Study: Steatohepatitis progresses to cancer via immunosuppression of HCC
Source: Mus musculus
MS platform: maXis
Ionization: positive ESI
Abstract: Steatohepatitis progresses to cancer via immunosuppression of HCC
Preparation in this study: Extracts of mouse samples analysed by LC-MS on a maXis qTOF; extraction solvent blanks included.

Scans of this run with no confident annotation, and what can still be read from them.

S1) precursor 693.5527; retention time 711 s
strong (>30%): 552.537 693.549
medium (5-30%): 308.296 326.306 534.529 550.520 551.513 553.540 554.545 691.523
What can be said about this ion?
A weak lead: PE-Cer 35:0;O3, C37H77N2O7P, [M+H]+.
Peaks:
- 693.549: precursor
- 552.537: C35H70NO3+
- 551.513: C34H67N2O3+
- 550.520: C35H68NO3+
- 326.306: C20H40NO2+
- 308.296: C20H38NO+

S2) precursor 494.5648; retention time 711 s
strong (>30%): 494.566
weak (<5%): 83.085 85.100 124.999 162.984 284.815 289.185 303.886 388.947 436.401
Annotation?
Ion formula probably C34H72N+. A better scan would help confirm this.

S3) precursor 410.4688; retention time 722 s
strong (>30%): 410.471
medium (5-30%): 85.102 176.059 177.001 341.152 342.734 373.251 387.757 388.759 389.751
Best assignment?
Small ions: 85.102 C6H13+.

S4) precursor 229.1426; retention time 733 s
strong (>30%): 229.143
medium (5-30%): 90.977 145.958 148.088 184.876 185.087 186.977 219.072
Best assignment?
Ion formula probably C12H21O4+. Possibly formed in the source.

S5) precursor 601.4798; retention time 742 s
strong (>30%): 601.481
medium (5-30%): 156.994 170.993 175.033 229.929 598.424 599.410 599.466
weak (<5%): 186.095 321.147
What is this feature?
Ion formula probably C38H65O5+. A better scan would help confirm this.

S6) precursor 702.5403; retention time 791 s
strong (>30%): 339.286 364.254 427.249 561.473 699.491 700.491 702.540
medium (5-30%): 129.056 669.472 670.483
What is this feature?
Ion formula probably C39H77NO7P+.

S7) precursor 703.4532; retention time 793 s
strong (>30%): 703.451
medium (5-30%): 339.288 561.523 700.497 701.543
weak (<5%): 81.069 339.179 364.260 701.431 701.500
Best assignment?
Not annotated.

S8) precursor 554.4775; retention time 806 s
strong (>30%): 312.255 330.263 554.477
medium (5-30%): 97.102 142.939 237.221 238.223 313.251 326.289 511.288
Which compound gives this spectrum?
Ion formula probably C33H64NO5+.
Peaks:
- 554.477: precursor
- 330.263: C18H36NO4+
- 312.255: C18H34NO3+
- 237.221: C16H29O+
- 97.102: C7H13+
Structure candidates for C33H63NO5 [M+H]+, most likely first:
- Topostin B-553, CCCCCCCCCCCCCC(CC(=O)NCC(=O)O)OC(=O)CCCCCCCCCCCC(C)C, p=20%
- 2-(9-decanoyloxyhenicosanoylamino)acetic acid, CCCCCCCCCCCCC(CCCCCCCC(=O)NCC(=O)O)OC(=O)CCCCCCCCC, p=4%
- something else, p=76%
